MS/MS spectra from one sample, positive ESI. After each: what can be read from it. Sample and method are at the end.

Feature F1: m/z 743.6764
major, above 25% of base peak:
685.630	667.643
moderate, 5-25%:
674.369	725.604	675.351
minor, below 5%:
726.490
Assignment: Best ion formula, uncertain: C49H88N2NaO+. A better scan would help confirm this. Retention time: 33.8 min.

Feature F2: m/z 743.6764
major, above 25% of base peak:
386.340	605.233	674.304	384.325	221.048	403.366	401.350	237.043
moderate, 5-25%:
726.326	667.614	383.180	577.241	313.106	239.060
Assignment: Best ion formula, uncertain: C49H88N2NaO+. A better scan would help confirm this. Retention time: 33.7 min.

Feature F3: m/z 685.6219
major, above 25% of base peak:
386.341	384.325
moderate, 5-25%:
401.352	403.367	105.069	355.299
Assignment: Best ion formula, uncertain: C44H81N2O3+. Retention time: 33.7 min.
Ranked candidates for C44H80N2O3 [M+H]+: 15% CCCCCCCCCCCCCCCCCC(=O)NCc1cccc(CNC(=O)CCCCCCCCCCC(O)CCCCCC)c1; 4% CCCCCCCCCCCCCCCCCC(=O)NCc1ccc(CNC(=O)CCCCCCCCCCC(O)CCCCCC)cc1 (in silico); 81% none of these

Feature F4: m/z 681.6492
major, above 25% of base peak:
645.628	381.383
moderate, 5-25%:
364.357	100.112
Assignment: Neutral losses: 2 H2O to 645.628. Tentatively CCCCCCC(O)CCCCCCCCCCC(=O)NCCCCCCNC(=O)CCCCCCCCCCC(O)CCCCCC or a related isomer (C42H84N2O4, [M+H]+). Class: Fatty Acyls. Retention time: 33.7 min.
Ranked candidates for C42H84N2O4 [M+H]+: 58% CCCCCCC(O)CCCCCCCCCCC(=O)NCCCCCCNC(=O)CCCCCCCCCCC(O)CCCCCC; 42% none of these

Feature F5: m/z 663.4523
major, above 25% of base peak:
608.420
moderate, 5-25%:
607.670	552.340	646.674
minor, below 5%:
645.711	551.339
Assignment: The ion is C42H64O4P+. A better scan would help confirm this. Retention time: 33.8 min.

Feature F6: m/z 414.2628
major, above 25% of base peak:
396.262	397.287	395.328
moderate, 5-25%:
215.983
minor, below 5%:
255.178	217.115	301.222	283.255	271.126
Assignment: The ion is C25H36NO4+. A better scan would help confirm this. Much of the strong signal is not assigned to this ion. Retention time: 33.7 min.

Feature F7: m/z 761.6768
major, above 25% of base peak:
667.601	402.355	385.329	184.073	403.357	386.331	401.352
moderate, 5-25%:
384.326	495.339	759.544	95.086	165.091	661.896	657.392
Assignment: Small ions: 165.091 C10H13O2+, 95.086 C7H11+. Formula: undetermined. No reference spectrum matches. Retention time: 33.8 min.

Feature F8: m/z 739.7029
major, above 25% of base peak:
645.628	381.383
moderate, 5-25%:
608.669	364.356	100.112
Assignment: Ranked ion formulas (unconfirmed): C49H91N2O2+ 0.74. Assuming C49H91N2O2+: main product ions: 645.628 C42H81N2O2+, 381.383 C24H49N2O+. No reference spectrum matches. Retention time: 33.8 min.

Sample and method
Source given for the study: soil microbial community
Acquired on: LTQ Orbitrap Velos Pro
This injection: material: arid grassland soil; method: LC-MS/MS positive mode, reversed-phase lipidomics; treatment: rewetting with water to 19% gravimetric water; time: 20 min after wet-up
Title: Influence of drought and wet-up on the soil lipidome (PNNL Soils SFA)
Tags: soil lipidomics, drought, wet-up
